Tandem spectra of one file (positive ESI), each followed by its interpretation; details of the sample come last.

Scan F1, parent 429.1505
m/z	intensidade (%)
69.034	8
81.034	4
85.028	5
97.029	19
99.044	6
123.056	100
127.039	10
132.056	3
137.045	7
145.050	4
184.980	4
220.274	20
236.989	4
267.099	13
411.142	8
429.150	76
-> Mass differences fit C6H10O5 to 267.099. By mass alone: 123.056 C6H7N2O+, 99.044 C5H7O2+, 97.029 C5H5O2+, 85.028 C4H5O2+, 69.034 C4H5O+. No formula scored well. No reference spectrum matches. Observed at 0.3 min.

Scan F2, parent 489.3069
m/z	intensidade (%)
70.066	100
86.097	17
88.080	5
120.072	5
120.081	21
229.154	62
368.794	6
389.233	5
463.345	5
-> Ion C26H41N4O5+, likely [M+H]+ of C26H40N4O5; structure open. Likely class: Polypeptides. Observed at 2.6 min.

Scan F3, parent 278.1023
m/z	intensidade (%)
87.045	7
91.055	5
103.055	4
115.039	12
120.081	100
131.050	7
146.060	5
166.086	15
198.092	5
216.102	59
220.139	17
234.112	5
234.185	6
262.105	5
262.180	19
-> Ion C14H16NO5+, likely [M+H]+ of C14H15NO5; structure open. Likely class: Carboxylic acids and derivatives. Observed at 2.7 min.

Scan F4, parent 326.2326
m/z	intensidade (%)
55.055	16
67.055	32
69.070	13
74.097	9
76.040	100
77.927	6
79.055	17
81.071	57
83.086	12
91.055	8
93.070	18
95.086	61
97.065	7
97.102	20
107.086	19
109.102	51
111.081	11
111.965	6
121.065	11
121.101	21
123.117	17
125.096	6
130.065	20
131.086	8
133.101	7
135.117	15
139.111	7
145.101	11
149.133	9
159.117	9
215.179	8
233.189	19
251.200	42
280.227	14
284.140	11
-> Mass differences fit CH2O2 to 280.227, C2H5NO2 to 251.200. A weak lead: FA 16:2;O amide of glycine, C18H31NO4, [M+H]+. Observed at 3.0 min.

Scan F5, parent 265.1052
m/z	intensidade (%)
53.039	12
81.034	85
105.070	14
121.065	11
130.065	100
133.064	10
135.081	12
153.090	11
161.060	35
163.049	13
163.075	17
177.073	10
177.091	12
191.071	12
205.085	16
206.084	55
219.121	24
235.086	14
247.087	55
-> Mass differences fit C2H4O2 to 205.085, C5H8O4 to 133.064. By mass alone: 135.081 C9H11O+, 130.065 C9H8N+, 121.065 C8H9O+, 105.070 C8H9+, 81.034 C5H5O+. No formula scored well. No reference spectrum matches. Observed at 3.0 min.

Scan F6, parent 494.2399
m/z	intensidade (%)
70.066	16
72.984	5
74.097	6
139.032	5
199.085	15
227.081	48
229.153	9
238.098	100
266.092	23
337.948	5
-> By mass alone: 74.097 C4H12N+, 70.066 C4H8N+. No formula scored well. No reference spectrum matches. Observed at 3.7 min.

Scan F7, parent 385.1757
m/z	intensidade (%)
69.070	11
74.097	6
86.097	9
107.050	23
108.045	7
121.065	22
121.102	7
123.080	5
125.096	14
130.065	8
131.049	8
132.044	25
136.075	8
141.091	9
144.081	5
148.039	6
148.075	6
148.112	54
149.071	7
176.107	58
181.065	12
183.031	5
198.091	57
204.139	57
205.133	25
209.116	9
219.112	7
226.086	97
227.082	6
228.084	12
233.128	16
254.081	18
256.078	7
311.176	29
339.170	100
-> Mass differences fit CH2O2 to 339.170, C2H2O3 to 311.176. Ion C21H25N2O5+, likely [M+H]+ of C21H24N2O5; structure open. Observed at 3.9 min.

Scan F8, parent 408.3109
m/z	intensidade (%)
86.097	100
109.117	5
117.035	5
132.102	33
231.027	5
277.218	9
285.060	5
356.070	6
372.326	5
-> Ion C24H42NO4+, likely [M+H]+ of C24H41NO4; structure open. Likely class: Carboxylic acids and derivatives. Observed at 4.5 min.

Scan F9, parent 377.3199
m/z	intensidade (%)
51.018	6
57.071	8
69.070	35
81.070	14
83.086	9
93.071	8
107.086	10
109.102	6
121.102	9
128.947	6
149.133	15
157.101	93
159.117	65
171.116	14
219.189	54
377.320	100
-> Tentative composition C28H41+. Observed at 6.1 min.
Ranked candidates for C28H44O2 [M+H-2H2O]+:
- CC(C)C(C)C=CC(C)C1CCC2C3=CC=C4CC(O)C(O)CC4(C)C3CCC21C (5%)
- CC1=C(C=CC2=CCCC3(C)C2CCC3C(C)C=CC(C)C(C)C)CC(O)CC1O (5%)
- none of these (90%)

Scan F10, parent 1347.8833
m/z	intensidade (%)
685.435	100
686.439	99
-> Composition C84H126NaO8P2+; not identified further. This ion alone may not settle the call. Some main peaks are unassigned, so the spectrum may be mixed. Observed at 6.5 min.

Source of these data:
Listed for the study as a whole: Botrytis cinerea, Bacillus subtilis
Acquired on: Q Exactive HF
Study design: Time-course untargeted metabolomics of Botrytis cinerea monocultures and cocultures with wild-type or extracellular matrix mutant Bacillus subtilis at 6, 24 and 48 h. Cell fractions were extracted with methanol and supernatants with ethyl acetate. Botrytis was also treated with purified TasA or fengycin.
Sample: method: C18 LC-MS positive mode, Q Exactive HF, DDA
Title: Botrytis-Bacillus - Interaction
Tags: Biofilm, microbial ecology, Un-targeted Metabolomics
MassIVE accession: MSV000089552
